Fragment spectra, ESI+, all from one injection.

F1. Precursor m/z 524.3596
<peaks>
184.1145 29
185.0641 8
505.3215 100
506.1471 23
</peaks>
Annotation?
Best ion formula, uncertain: C26H53NO7P+. The selected precursor is its M+2 isotope peak. RT 459 s.

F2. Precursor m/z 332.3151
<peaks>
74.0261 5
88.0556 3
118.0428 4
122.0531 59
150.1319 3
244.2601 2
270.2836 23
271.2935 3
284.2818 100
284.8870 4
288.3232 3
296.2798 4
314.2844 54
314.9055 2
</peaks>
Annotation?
Best ion formula, uncertain: C19H42NO3+. A better scan would help confirm this. RT 430 s.

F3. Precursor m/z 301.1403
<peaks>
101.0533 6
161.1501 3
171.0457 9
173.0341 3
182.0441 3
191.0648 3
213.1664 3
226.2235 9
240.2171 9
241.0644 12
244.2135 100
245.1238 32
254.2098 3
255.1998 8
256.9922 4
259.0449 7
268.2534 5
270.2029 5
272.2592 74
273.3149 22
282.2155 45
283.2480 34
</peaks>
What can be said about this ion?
Composition C16H22NaO4+; not identified further. This ion alone may not settle the call. RT 475 s.

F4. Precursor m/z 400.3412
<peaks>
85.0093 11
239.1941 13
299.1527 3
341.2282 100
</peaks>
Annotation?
Composition C23H46NO4+; not identified further. A better scan would help confirm this. Some main peaks are unassigned, so the spectrum may be mixed. RT 428 s.

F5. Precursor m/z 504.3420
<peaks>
104.1068 26 C5H14NO+
445.2690 100 C21H43NaO6P+ (C3H9N lost)
504.3437 21 C24H52NNaO6P+ (precursor)
</peaks>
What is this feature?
A weak lead: LPC O-16:0, C24H52NO6P, [M+Na]+. Estimated probability 0.63. RT 490 s.

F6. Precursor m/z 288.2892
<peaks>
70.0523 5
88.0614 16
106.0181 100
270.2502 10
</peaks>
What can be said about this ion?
Composition C17H38NO2+; not identified further. RT 427 s.

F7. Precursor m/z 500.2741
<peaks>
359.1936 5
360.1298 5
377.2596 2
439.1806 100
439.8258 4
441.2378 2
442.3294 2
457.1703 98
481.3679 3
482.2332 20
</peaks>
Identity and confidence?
Composition C23H44NNaO7P+; not identified further. A better scan would help confirm this. Some main peaks are unassigned, so the spectrum may be mixed. RT 422 s.

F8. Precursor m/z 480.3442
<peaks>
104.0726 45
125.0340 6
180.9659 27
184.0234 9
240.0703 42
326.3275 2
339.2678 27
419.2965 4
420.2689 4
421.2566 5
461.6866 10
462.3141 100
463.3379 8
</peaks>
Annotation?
Composition C24H51NO6P+; not identified further. A better scan would help confirm this. RT 487 s.

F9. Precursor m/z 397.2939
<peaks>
93.0696 5 C7H9+
105.0333 2
119.0489 2
119.0855 2
121.0646 100 C8H9O+
133.0858 38
135.0804 2
147.0804 11 C10H11O+
149.0961 3
165.0910 76 C10H13O2+
177.1121 7
183.1015 6 C10H15O3+
209.1172 18 C12H17O3+
227.1277 5 C12H19O4+
240.9798 3
247.2057 21 C17H27O+
266.9592 3
271.1537 43 C14H23O5+
291.2317 17 C19H31O2+
</peaks>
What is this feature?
[M+H]+ of C23H40O5; a weak lead is nonoxynol 4, CCCCCCCCCc1ccc(OCCOCCOCCOCCO)cc1 or something close to it. Estimated probability 0.50. RT 417 s.
Structure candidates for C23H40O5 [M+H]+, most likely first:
8% nonoxynol 4, CCCCCCCCCc1ccc(OCCOCCOCCOCCO)cc1
6% CCCCCCC(C)(C)c1ccc(OCCOCCOCCOCCO)cc1
86% not listed

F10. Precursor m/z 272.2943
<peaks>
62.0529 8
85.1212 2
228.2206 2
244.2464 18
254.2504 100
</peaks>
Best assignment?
Composition C17H38NO+; not identified further. A better scan would help confirm this. RT 468 s.

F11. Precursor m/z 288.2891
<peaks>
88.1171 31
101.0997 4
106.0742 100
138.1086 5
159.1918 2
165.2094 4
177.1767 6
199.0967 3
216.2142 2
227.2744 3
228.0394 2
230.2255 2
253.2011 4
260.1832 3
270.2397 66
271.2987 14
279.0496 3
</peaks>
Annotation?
Best ion formula, uncertain: C17H38NO2+. RT 466 s.

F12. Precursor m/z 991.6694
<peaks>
478.3812 18
479.3590 3
496.3494 100
497.1523 16
510.3518 6
599.4611 25
600.3800 5 C28H60NO8P2+
</peaks>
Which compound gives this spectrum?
Composition C48H101N2O14P2+; not identified further. A better scan would help confirm this. Estimated probability 0.96. RT 443 s.

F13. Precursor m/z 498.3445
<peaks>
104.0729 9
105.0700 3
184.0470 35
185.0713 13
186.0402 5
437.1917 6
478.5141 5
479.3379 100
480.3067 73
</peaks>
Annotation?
Composition C24H51NO7P+; not identified further. Class: Glycerophospholipids. The selected precursor is its M+2 isotope peak. Estimated probability 0.91. RT 455 s.

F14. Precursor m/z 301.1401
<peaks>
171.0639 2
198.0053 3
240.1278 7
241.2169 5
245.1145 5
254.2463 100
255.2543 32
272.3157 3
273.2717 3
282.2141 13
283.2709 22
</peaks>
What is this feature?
Best ion formula, uncertain: C16H22NaO4+. A better scan would help confirm this. Some main peaks are unassigned, so the spectrum may be mixed. RT 435 s.

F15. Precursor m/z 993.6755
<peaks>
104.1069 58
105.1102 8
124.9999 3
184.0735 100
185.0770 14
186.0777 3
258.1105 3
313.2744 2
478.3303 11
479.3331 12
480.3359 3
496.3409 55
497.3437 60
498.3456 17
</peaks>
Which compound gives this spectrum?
Best ion formula, uncertain: C48H101N2O14P2+. The selected precursor is its M+2 isotope peak. Estimated probability 0.89. RT 446 s.

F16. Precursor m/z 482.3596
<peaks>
104.1068 100 C5H14NO+
124.9998 5 C2H6O4P+
184.0735 24 C5H15NO4P+
482.3602 68 C24H53NO6P+ (precursor)
</peaks>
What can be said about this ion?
Probably LPC O-16:0, C24H52NO6P, as [M+H]+. Estimated probability 0.84. RT 485 s.

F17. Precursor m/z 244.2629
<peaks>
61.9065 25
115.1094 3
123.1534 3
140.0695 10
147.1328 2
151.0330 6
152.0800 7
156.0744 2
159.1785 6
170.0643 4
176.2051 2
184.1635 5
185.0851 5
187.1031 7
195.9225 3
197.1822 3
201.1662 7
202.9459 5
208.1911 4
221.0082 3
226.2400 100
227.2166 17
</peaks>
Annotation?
Best ion formula, uncertain: C15H34NO+. Some main peaks are unassigned, so the spectrum may be mixed. RT 438 s.

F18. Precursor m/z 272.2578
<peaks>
244.2634 83 C15H34NO+ (CO lost)
254.2478 33 C16H32NO+ (H2O lost)
272.2590 100 C16H34NO2+ (precursor)
</peaks>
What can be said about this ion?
C16H34NO2+; most likely C16H33NO2 as [M+H]+. No structure assigned. Estimated probability 0.84. RT 430 s.

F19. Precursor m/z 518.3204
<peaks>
104.1068 5 C5H14NO+
146.9818 97 C2H5NaO4P+
313.2739 70 C19H37O3+
335.2557 3
459.2485 100 C21H41NaO7P+ (C3H9N lost)
518.3220 20 C24H50NNaO7P+ (precursor)
</peaks>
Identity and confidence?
A weak lead: LPC 16:0, C24H50NO7P, [M+Na]+. Estimated probability 0.64. RT 434 s.

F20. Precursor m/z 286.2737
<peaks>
100.0754 10 C5H10NO+
118.0861 3
268.2633 77 C17H34NO+ (H2O lost)
286.2744 100 C17H36NO2+ (precursor)
</peaks>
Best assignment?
C17H36NO2+; most likely C17H35NO2 as [M+H]+. No structure assigned. Estimated probability 0.88. RT 496 s.

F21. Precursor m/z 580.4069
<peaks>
104.1067 100 C5H14NO+
114.9595 5
140.1339 6
141.0737 7
184.0734 76 C5H15NO4P+
226.1801 16 C13H24NO2+
230.1118 5
256.9513 9
283.9930 11
284.0164 12
286.2721 7 C17H36NO2+
298.0144 12
314.0082 10
316.0265 12
393.1342 5
498.2624 9
522.3545 13 C26H53NO7P+ (C2H6N2 lost)
524.2462 19
543.4658 6
550.7245 8
</peaks>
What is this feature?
Best ion formula, uncertain: C28H59N3O7P+. A better scan would help confirm this. Estimated probability 0.72. RT 461 s.

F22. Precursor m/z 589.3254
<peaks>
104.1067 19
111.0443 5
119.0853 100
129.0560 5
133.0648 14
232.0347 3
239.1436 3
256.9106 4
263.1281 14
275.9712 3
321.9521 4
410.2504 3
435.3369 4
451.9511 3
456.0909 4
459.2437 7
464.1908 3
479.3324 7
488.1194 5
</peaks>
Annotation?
Low-mass fragments fit 119.0853 C9H11+, 104.1067 C5H14NO+. Often a marker: 104.1067 (choline); isomers are possible. RT 451 s.

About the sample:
Organism or sample type: Homo sapiens
Study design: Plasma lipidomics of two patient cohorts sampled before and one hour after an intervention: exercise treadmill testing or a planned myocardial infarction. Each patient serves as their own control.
Run details: method: LC-MS positive mode, Orbitrap Velos, CSH column; extract: modified Folch chloroform/methanol; material: plasma
Title: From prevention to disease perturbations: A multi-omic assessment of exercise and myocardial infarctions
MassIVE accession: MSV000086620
